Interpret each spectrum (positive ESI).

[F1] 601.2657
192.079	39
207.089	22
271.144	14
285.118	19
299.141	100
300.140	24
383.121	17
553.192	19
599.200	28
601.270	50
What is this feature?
Likely formula C33H36N4O7 ([M+H]+, ion C33H37N4O7+). Likely class: Tetrapyrroles and derivatives. Confidence 0.70. Eluted at 268 s.
Annotated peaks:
  207.089: C11H13NO3+•
  271.144: C16H19N2O2+
  285.118: C11H17N4O5+
  299.141: C20H17N3+•
  601.270: precursor
Candidates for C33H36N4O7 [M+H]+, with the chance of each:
  C=CC1=C(C)C(=Cc2[nH]c(CC3=C(CCC(=O)O)C4(C)OC5(C=C4N3)NC(=O)C(C)=C5C=C)c(CCC(=O)O)c2C)NC1=O (7%)
  C=CC1=C(C)C(=O)NC1=Cc1[nH]c(CC2=C(CCC(=O)O)C3(C)OC4(C=C3N2)NC(=O)C(C=C)=C4C)c(CCC(=O)O)c1C (5%)
  C=CC1=C(C)C(=Cc2[nH]c(Cc3[nH]c(C=C4NC(=O)C(C)=C4C=C)c(C)c3CCC(=O)O)c(CCC(=O)O)c2C)N(O)C1=O (4%)
  other (84%)

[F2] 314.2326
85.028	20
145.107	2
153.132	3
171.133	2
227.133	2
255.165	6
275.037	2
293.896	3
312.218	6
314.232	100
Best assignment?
The ion is C17H32NO4+. Eluted at 269 s.

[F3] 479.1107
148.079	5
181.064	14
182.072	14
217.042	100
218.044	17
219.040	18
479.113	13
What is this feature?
Not annotated. Eluted at 269 s.

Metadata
Source: Homo sapiens
Acquired on: maXis 4G
Study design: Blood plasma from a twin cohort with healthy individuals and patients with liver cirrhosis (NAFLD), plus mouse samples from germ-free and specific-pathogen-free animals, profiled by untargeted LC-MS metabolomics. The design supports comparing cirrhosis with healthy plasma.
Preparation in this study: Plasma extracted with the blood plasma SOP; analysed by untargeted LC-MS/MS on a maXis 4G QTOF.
Clinical group: liver cirrhosis
Material: blood plasma
Title: Nobel twin study blood plasma
Keywords: blood, serum, twins, NAFLD, Cirrhosis
